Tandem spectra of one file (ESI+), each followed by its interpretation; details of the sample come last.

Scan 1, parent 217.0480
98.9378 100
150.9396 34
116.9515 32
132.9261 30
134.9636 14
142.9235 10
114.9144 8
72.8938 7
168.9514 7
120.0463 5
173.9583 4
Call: Likely inorganic or metal-containing ion. Retention 2.1 min.

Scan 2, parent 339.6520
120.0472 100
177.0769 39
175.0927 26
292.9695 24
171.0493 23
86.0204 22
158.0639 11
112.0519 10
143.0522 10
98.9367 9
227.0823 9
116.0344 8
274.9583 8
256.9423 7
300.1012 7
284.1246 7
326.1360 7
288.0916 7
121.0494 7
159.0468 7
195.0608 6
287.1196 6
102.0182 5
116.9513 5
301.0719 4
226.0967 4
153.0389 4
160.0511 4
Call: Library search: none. No formula scored well. Fragments with one fitting formula: 116.0344 C4H6NO3+, 102.0182 C3H4NO3+. Retention 1.2 min.

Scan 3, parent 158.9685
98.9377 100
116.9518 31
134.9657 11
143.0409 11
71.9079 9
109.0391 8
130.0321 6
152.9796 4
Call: Likely inorganic or metal-containing ion. Retention 2.0 min.

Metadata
Organism or sample type: Paenibacillus
Acquired on: impact HD
Study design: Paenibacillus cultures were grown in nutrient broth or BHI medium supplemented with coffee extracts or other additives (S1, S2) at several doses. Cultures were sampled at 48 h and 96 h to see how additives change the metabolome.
This injection: time: 96 h; material: bacterial culture extract; medium: BHI; treatment: coffee extract
Study: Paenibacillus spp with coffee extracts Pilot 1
